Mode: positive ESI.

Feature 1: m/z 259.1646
61.0400 (2), 83.0604 (13, C4H7N2+), 84.0444 (22, C4H6NO+), 95.0854 (25, C7H11+), 101.0709 (8, C4H9N2O+), 113.0959 (3), 129.0657 (36, C5H9N2O2+), 130.0497 (100, C5H8NO3+), 130.1225 (13, C7H16NO+), 131.0532 (2), 147.0762 (36, C5H11N2O3+), 242.1383 (2), 259.1643 (3, precursor)
Assignment: [M+H]+ of C12H22N2O4; a weak lead is 4-methylhexanoylglutamine, CCC(C)CCC(=O)NC(CCC(N)=O)C(=O)O or something close to it. Likely class: Carboxylic acids and derivatives. Retention time: 2.9 min.
Chance of each structure for C12H22N2O4 [M+H]+: 0.30 Gln-C7:0, CCCCCCC(=O)NC(CCC(N)=O)C(=O)O; 0.14 4-methylhexanoylglutamine, CCC(C)CCC(=O)NC(CCC(N)=O)C(=O)O; 0.04 CC(C)CCCC(=O)NC(CCC(N)=O)C(=O)O (in silico); 0.52 not listed

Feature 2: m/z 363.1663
62.0603 (5), 67.0545 (4), 69.0701 (4), 71.0494 (5, C4H7O+), 71.0858 (3), 81.0700 (13, C6H9+), 85.0283 (7, C4H5O2+), 91.0542 (3), 93.0700 (6, C7H9+), 95.0854 (4, C7H11+), 99.0551 (3), 99.0803 (3), 105.0698 (4, C8H9+), 107.0855 (9, C8H11+), 109.1011 (22, C8H13+), 114.0661 (5), 119.0856 (3), 123.1167 (21, C9H15+), 126.0220 (3), 130.0499 (3), 133.1010 (24, C10H13+), 141.1272 (72, C9H17O+), 142.1309 (3), 151.1116 (27, C10H15O+), 152.0705 (3), 166.0862 (5), 169.1222 (100, C10H17O2+), 170.1254 (5), 186.1487 (9), 187.1331 (7, C10H19O3+), 194.0812 (8), 195.1125 (10), 221.0924 (18), 238.1176 (7), 277.1537 (4), 346.1751 (7)
Assignment: C16H27O9+; most likely C16H26O9 as [M+H]+. No structure assigned. Retention time: 2.9 min.

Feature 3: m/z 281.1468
55.0183 (12, C3H3O+), 61.0400 (11), 69.0702 (11, C5H9+), 76.0218 (8), 78.0175 (17), 79.0544 (8, C6H7+), 81.0700 (9, C6H9+), 85.0284 (24, C4H5O2+), 87.0442 (9, C4H7O2+), 93.0699 (13, C7H9+), 95.0855 (8, C7H11+), 97.0647 (25, C6H9O+), 105.0698 (10, C8H9+), 107.0492 (12, C7H7O+), 107.0853 (9, C8H11+), 110.0712 (41), 119.0856 (8, C9H11+), 120.0278 (22), 120.0807 (18, C8H10N+), 121.0648 (7, C8H9O+), 125.0962 (7, C8H13O+), 130.0500 (13, C5H8NO3+), 133.0644 (4, C9H9O+), 133.1012 (4, C10H13+), 135.0803 (19, C9H11O+), 148.0220 (13), 150.0775 (8), 151.0475 (16, C5H8N2NaO2+), 152.0317 (12, C5H7NNaO3+), 156.0767 (25), 169.0583 (25, C5H10N2NaO3+), 174.0749 (14), 216.1022 (13), 245.1524 (4), 264.1210 (19, C12H19NNaO4+ (NH3 lost)), 281.1468 (100, precursor)
Assignment: The ion is C12H22N2NaO4+. Likely class: Carboxylic acids and derivatives. This scan alone may not settle the call. Retention time: 2.9 min.

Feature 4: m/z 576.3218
59.0495 (4, C3H7O+), 87.0441 (12, C4H7O2+), 89.0597 (14, C4H9O2+), 103.0389 (100, C4H7O3+), 103.0752 (7, C5H11O2+), 119.0704 (2), 121.0859 (2), 131.0702 (5, C6H11O3+), 133.0857 (12, C6H13O3+), 147.0650 (14, C6H11O4+), 147.1010 (3), 163.0962 (3), 177.1120 (4), 191.0912 (6, C8H15O5+), 207.1224 (3), 235.1174 (6, C10H19O6+), 576.3217 (4, precursor)
Assignment: [M+NH4]+ of C24H46O14; a weak lead is COC(=O)CCOCCOCCOCCOCCOCCOCCOCCOCCOCCOCC(=O)O or something close to it. Likely class: Carboxylic acids and derivatives. Retention time: 2.9 min.
Chance of each structure for C24H46O14 [M+NH4]+: 0.27 COC(=O)CCOCCOCCOCCOCCOCCOCCOCCOCCOCCOCC(=O)O; 0.14 O=CCOCCOCCOCCOCCOCCOCCOCCOCCOCCOCCOCC(=O)O; 0.14 CC(=O)OCCOCCOCCOCCOCCOCCOCCOCCOCCOCCOCC(=O)O; 0.04 COC(=O)COCCOCCOCCOCCOCCOCCOCCOCCOCCOCC(=O)OC; 0.41 not listed

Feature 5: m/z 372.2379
60.0812 (13, C3H10N+), 67.0544 (4, C5H7+), 81.0700 (6, C6H9+), 84.0807 (4, C5H10N+), 85.0285 (13, C4H5O2+), 85.0648 (12, C5H9O+), 87.0440 (6, C4H7O2+), 89.0596 (34, C4H9O2+), 91.0539 (7, C7H7+), 93.0698 (13, C7H9+), 103.0389 (16, C4H7O3+), 105.0696 (9, C8H9+), 107.0854 (8, C8H11+), 109.1011 (4, C8H13+), 114.0662 (6), 123.1164 (6, C9H15+), 131.0851 (3, C10H11+), 133.0861 (15, C6H13O3+), 133.1010 (70, C10H13+), 134.1045 (4), 143.0940 (3), 144.1019 (7, C7H14NO2+), 145.0493 (5, C6H9O4+), 151.1117 (17, C10H15O+), 169.1221 (24, C10H17O2+), 193.1219 (10, C12H17O2+), 196.0963 (6, C10H14NO3+), 196.1327 (3, C11H18NO2+), 197.1147 (20), 202.1068 (4, C9H16NO4+), 211.1329 (5, C12H19O3+), 252.0079 (10), 253.0143 (5), 265.1595 (5), 312.0393 (9), 372.2379 (100, precursor)
Assignment: C19H34NO6+; most likely C19H33NO6 as [M+H]+. No structure assigned. This scan alone may not settle the call. Retention time: 3.0 min.

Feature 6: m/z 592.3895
87.0440 (10, C4H7O2+), 89.0597 (100, C4H9O2+), 103.0389 (4), 131.0702 (4, C6H11O3+), 133.0858 (67, C6H13O3+), 134.0891 (2), 175.0963 (3), 177.1120 (20, C8H17O4+), 221.1387 (3), 547.3325 (4), 592.3897 (3, precursor)
Assignment: C26H58NO13+; most likely C26H54O13 as [M+NH4]+. No structure assigned. Likely class: Organooxygen compounds. Retention time: 3.0 min.
Chance of each structure for C26H54O13 [M+NH4]+: 0.43 CCOCCOCCOCCOCCOCCOCCOCCOCCOCCOCCOCCOCCO; 0.05 OCCOCCOCCOCCOCCOCCCCOCCOCCOCCOCCOCCOCCO; 0.52 not listed

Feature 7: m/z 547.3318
87.0440 (12, C4H7O2+), 89.0597 (100, C4H9O2+), 103.0389 (10, C4H7O3+), 131.0701 (3), 133.0858 (50, C6H13O3+), 177.1120 (10, C8H17O4+)
Assignment: [M+H]+ of C24H50O13, probably dodecaethylene glycol, OCCOCCOCCOCCOCCOCCOCCOCCOCCOCCOCCOCCO. Likely class: Organooxygen compounds. Retention time: 3.0 min.
Chance of each structure for C24H50O13 [M+H]+: 0.84 dodecaethylene glycol, OCCOCCOCCOCCOCCOCCOCCOCCOCCOCCOCCOCCO; 0.16 not listed

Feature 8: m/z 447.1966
55.0547 (7, C4H7+), 69.0337 (2), 83.0604 (13, C4H7N2+), 83.0856 (4, C6H11+), 84.0444 (34, C4H6NO+), 85.0284 (9, C4H5O2+), 89.0596 (3), 97.1011 (14, C7H13+), 101.0709 (22, C4H9N2O+), 103.0388 (5, C4H7O3+), 107.0854 (2), 125.0960 (35, C8H13O+), 129.0657 (39, C5H9N2O2+), 130.0498 (100, C5H8NO3+), 131.0536 (2), 141.0183 (3), 142.1225 (19, C8H16NO+), 147.0763 (40, C5H11N2O3+), 162.1123 (8, C7H16NO3+), 173.0556 (2), 253.1545 (8, C13H21N2O3+), 254.1377 (9, C13H20NO4+), 271.1647 (31, C13H23N2O4+), 286.2008 (2), 287.0865 (2), 288.0696 (3)
Assignment: C19H31N2O10+; most likely C19H30N2O10 as [M+H]+. No structure assigned. Likely class: Carboxylic acids and derivatives. Retention time: 3.0 min.

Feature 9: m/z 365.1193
55.0547 (10, C4H7+), 69.0702 (7, C5H9+), 79.0544 (5, C6H7+), 81.0699 (10, C6H9+), 83.0856 (8, C6H11+), 85.0285 (11, C4H5O2+), 93.0697 (9, C7H9+), 95.0854 (13, C7H11+), 97.1011 (17, C7H13+), 107.0855 (10, C8H11+), 109.1011 (6, C8H13+), 113.0957 (8, C7H13O+), 114.0659 (6), 120.0113 (14, C3H6NO2S+), 120.9954 (12, C3H5O3S+), 122.0269 (35, C3H8NO2S+), 125.0960 (16, C8H13O+), 135.1167 (27, C10H15+), 141.0184 (8, C6H5O4+), 151.9833 (31, C3H6NO2S2+), 153.1273 (23, C10H17O+), 153.9991 (8, C3H8NO2S2+), 165.0182 (5, C8H5O4+), 171.1384 (8, C10H19O2+), 177.9986 (8, C5H8NO2S2+), 195.0258 (5), 198.0944 (7, C10H16NOS+), 236.0604 (8), 241.0309 (31, C6H13N2O4S2+), 244.0999 (100, C11H18NO3S+), 245.1040 (7), 246.1163 (16, C11H20NO3S+), 262.0373 (8), 280.0494 (10), 304.0598 (5), 365.1198 (9, precursor)
Assignment: C14H25N2O5S2+; most likely C14H24N2O5S2 as [M+H]+. No structure assigned. Retention time: 3.0 min.

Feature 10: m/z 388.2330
60.0812 (16, C3H10N+), 79.0544 (5, C6H7+), 81.0700 (6, C6H9+), 85.0285 (34, C4H5O2+), 89.0597 (56, C4H9O2+), 93.0699 (9, C7H9+), 95.0854 (7, C7H11+), 105.0699 (5, C8H9+), 107.0854 (11, C8H11+), 109.1010 (9, C8H13+), 114.0660 (6), 119.0854 (16, C9H11+), 121.1011 (45, C9H13+), 131.0857 (10, C10H11+), 133.0857 (32, C6H13O3+), 133.1011 (23, C10H13+), 135.1167 (9, C10H15+), 144.1019 (6, C7H14NO2+), 145.1012 (4, C11H13+), 147.1166 (8, C11H15+), 149.0961 (17, C10H13O+), 163.1120 (5, C11H15O+), 167.1065 (26, C10H15O2+), 175.1480 (30, C13H19+), 176.1514 (6), 177.0909 (10, C11H13O2+), 177.1126 (8, C8H17O4+), 185.1167 (5, C10H17O3+), 191.1064 (10, C12H15O2+), 193.1218 (6, C12H17O2+), 209.1173 (4, C12H17O3+), 211.1323 (9, C12H19O3+), 227.1279 (4, C12H19O4+), 293.1378 (19, C16H21O5+ (C3H13NO2 lost)), 371.2270 (7), 388.2329 (100, precursor)
Assignment: Tentatively the lipid CAR 12:2;O3 (C19H33NO7, [M+H]+). This scan alone may not settle the call. Retention time: 3.0 min.

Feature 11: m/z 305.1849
56.0499 (5, C3H6N+), 60.0812 (4), 61.0110 (4), 67.0546 (2), 70.0654 (3), 85.0284 (23, C4H5O2+), 86.0964 (20, C5H12N+), 95.0854 (7, C7H11+), 98.0600 (10, C5H8NO+), 103.0388 (2), 104.0528 (20), 108.0806 (5, C7H10N+), 112.0756 (4, C6H10NO+), 116.0705 (6, C5H10NO2+), 120.0806 (5, C8H10N+), 124.0755 (6, C7H10NO+), 126.0915 (2), 132.1018 (16, C6H14NO2+), 138.0912 (12, C8H12NO+), 146.0633 (17), 162.0907 (2), 166.0862 (19, C9H12NO2+), 168.1019 (4, C9H14NO2+), 174.0581 (5), 180.1018 (100, C10H14NO2+), 181.1052 (5), 245.1645 (13, C15H21N2O+ (C2H4O2 lost)), 305.1855 (7, precursor)
Assignment: Ion formula probably C17H25N2O3+. This scan alone may not settle the call. Retention time: 3.1 min.

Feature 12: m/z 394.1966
72.0810 (8, C4H10N+), 74.0240 (4), 81.0701 (4, C6H9+), 85.0284 (4), 86.0964 (69, C5H12N+), 91.0542 (4), 93.0698 (6, C7H9+), 95.0854 (4, C7H11+), 107.0855 (4, C8H11+), 109.1011 (4), 114.0661 (5, C4H8N3O+), 119.0855 (4, C9H11+), 120.0807 (70, C8H10N+), 123.1167 (4), 130.0650 (5, C9H8N+), 132.1017 (4), 135.1166 (10, C10H15+), 137.0962 (5, C9H13O+), 141.0181 (7, C6H5O4+), 155.1177 (6, C8H15N2O+), 165.0905 (6, C10H13O2+), 165.1275 (5, C11H17O+), 166.0860 (18, C9H12NO2+), 183.1013 (4, C10H15O3+), 183.1135 (4), 183.1381 (5, C11H19O2+), 184.0967 (5, C9H14NO3+), 190.1228 (5, C12H16NO+), 201.1235 (100, C9H17N2O3+), 202.1270 (3), 217.1259 (8), 218.0813 (5, C12H12NO3+), 229.1181 (16, C10H17N2O4+), 235.1076 (56, C12H15N2O3+), 262.0756 (4), 263.1012 (8)
Assignment: [M+H]+ of C19H27N3O6; a weak lead is Leu-Phe-Asp, CC(C)CC(N)C(=O)NC(Cc1ccccc1)C(=O)NC(CC(=O)O)C(=O)O or something close to it. Retention time: 3.1 min.

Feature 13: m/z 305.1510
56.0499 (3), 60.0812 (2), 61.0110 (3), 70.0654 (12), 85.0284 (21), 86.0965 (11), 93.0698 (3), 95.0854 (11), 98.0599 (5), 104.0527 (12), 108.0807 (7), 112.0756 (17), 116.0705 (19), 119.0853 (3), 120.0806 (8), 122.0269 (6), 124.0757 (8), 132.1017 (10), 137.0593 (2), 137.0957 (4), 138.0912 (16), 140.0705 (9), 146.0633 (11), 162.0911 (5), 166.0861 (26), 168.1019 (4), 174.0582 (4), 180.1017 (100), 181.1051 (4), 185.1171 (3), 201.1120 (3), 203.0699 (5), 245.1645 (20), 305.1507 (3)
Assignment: Fragments with one fitting formula: 140.0705 C7H10NO2+, 138.0912 C8H12NO+, 132.1017 C6H14NO2+, 124.0757 C7H10NO+, 120.0806 C8H10N+, 116.0705 C5H10NO2+, 112.0756 C6H10NO+, 108.0807 C7H10N+, 98.0599 C5H8NO+, 95.0854 C7H11+, 86.0965 C5H12N+, 85.0284 C4H5O2+, 70.0654 C4H8N+. Often a marker: 85.0284 (the acylcarnitine marker); isomers are possible. Retention time: 3.1 min.

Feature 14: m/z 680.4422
73.0649 (3), 87.0440 (17, C4H7O2+), 89.0596 (100, C4H9O2+), 90.0628 (3), 103.0388 (31, C4H7O3+), 103.0750 (2), 104.0422 (2), 107.0700 (3), 131.0702 (7, C6H11O3+), 133.0858 (61, C6H13O3+), 134.0892 (2), 147.0651 (3), 170.0599 (3), 175.0966 (2), 177.1120 (16, C8H17O4+), 221.1388 (2), 447.3462 (3)
Assignment: C30H66NO15+; most likely C30H62O15 as [M+NH4]+. No structure assigned. Likely class: Organooxygen compounds. Retention time: 3.1 min.
Chance of each structure for C30H62O15 [M+NH4]+: 0.43 CCOCCOCCOCCOCCOCCOCCOCCOCCOCCOCCOCCOCCOCCOCCO; 0.17 OCCOCCOCCOCCOCCOCCOCCCCOCCOCCOCCOCCOCCOCCOCCO; 0.40 not listed

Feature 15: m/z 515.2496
55.0546 (6, C4H7+), 83.0603 (9, C4H7N2+), 83.0856 (3), 84.0444 (26, C4H6NO+), 97.1011 (14, C7H13+), 101.0709 (23, C4H9N2O+), 125.0960 (30, C8H13O+), 129.0657 (40, C5H9N2O2+), 130.0498 (100, C5H8NO3+), 131.0533 (2), 137.0596 (5, C8H9O2+), 142.1226 (13, C8H16NO+), 147.0763 (43, C5H11N2O3+), 168.1381 (4, C10H18NO+), 170.0599 (53, C11H8NO+), 171.0629 (2), 173.0559 (3), 225.1595 (2), 253.1549 (3), 254.1383 (13, C13H20NO4+), 271.1646 (44, C13H23N2O4+), 272.1668 (2), 447.3483 (3)
Assignment: Ion formula probably C26H35N4O7+. Likely class: Carboxylic acids and derivatives. Retention time: 3.2 min.

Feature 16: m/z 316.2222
55.0546 (6, C4H7+), 83.0604 (9, C4H7N2+), 83.0856 (4), 84.0444 (26, C4H6NO+), 84.0808 (5, C5H10N+), 97.1011 (15, C7H13+), 101.0709 (22, C4H9N2O+), 125.0960 (32, C8H13O+), 129.0657 (39, C5H9N2O2+), 130.0498 (100, C5H8NO3+), 131.0534 (2), 142.1226 (13, C8H16NO+), 147.0763 (45, C5H11N2O3+), 173.0558 (2), 253.1544 (3), 254.1380 (10), 271.1647 (33, C13H23N2O4+ (C2H7N lost)), 272.1684 (2), 297.2160 (2)
Assignment: C15H30N3O4+; most likely C15H26N2O4 as [M+NH4]+. No structure assigned. Likely class: Carboxylic acids and derivatives. Retention time: 3.2 min.

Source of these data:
Species: Homo sapiens
Mass spectrometer: Q Exactive
Run details: method: C18 RP-UHPLC, positive mode, Q Exactive; clinical group: no diabetes, overweight; material: urine
Project: IIN - Seed Urine Data
